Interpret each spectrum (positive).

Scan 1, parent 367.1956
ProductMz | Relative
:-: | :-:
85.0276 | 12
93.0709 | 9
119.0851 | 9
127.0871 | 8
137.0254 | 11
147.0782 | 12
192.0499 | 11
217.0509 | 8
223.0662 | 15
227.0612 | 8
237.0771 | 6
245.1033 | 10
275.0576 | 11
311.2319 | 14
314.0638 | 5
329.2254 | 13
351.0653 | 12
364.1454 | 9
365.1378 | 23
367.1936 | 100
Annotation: By mass alone: 127.0871 C6H11N2O+, 119.0851 C9H11+, 85.0276 C4H5O2+. No confident formula. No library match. RT 411 s.

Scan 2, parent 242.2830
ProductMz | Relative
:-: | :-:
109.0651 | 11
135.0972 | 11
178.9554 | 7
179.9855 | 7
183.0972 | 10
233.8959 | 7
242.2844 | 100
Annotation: Tentative composition C16H36N+. RT 466 s.

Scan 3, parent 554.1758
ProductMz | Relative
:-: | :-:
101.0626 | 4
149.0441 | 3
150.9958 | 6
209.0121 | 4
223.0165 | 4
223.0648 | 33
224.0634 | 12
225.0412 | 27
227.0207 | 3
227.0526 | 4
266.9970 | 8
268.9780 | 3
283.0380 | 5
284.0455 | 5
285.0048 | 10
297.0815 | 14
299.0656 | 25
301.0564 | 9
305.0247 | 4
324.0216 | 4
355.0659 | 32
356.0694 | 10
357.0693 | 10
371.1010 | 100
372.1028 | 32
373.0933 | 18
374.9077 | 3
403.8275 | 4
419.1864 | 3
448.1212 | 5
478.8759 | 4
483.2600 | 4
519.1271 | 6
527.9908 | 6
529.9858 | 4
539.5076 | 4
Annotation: Reads as siloxane background ion. Confidence 0.95. RT 479 s.

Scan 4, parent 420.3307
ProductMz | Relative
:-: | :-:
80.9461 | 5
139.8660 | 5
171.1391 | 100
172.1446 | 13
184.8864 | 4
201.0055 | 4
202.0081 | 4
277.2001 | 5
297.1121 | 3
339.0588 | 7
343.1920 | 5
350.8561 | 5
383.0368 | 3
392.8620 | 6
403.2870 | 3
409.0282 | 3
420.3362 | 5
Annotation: Ion formula C22H46NO6+; adduct and structure open. This scan alone may not settle the call. RT 437 s.

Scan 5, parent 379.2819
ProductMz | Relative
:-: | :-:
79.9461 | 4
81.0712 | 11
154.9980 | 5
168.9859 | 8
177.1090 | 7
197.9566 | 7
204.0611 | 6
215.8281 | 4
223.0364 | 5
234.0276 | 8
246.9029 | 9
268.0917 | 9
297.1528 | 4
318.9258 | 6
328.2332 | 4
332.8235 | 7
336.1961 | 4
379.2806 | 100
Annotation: Ion formula C21H40NaO4+; adduct and structure open. Another ion of the same compound would help confirm this. RT 425 s.

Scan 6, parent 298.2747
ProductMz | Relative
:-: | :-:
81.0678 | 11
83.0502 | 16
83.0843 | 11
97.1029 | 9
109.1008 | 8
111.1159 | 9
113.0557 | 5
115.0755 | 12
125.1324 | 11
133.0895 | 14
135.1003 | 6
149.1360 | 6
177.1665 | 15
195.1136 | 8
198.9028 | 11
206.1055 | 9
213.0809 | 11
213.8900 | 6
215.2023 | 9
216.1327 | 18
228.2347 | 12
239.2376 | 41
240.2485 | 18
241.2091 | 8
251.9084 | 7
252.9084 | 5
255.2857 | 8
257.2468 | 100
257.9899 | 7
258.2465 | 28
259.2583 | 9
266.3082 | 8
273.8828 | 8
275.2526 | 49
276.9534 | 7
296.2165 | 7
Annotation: Ion formula C18H36NO2+; adduct and structure open. RT 461 s.

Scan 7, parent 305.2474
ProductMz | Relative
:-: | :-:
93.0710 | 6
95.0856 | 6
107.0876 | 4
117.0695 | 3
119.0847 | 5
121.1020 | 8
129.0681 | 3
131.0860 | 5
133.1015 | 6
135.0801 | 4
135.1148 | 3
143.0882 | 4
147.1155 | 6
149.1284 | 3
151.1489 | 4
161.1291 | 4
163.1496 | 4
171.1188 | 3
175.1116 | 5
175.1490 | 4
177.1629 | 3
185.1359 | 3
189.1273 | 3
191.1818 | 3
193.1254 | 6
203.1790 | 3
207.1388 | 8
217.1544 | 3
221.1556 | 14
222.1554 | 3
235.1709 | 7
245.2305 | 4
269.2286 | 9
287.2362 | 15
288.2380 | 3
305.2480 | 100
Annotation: Ion formula C20H33O2+; adduct and structure open. RT 418 s.

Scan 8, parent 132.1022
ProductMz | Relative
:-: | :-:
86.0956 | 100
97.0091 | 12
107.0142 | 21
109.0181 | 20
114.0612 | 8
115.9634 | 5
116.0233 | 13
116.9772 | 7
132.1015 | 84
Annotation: Tentatively Leucine, CC(C)CC(N)C(=O)O or a related isomer (C6H13NO2, [M+H]+). This scan alone may not settle the call. Confidence 0.56. RT 473 s.
Annotated peaks: m/z 86.0956 C5H12N+ (loss of CH2O2); m/z 132.1015 precursor
Structure candidates for C6H13NO2 [M+H]+, most likely first: Leucine, CC(C)CC(N)C(=O)O 0.56; Isoleucine, CCC(C)C(N)C(=O)O 0.08; not listed 0.36

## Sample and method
Species: Mus musculus
Acquired on: Bruker impact HD (Q-TOF)
Study design: Maternal and fetal metabolites of pregnant mice at embryonic day 16.5 were profiled by LC-MS.
Run details: time: embryonic day 16.5
Dataset: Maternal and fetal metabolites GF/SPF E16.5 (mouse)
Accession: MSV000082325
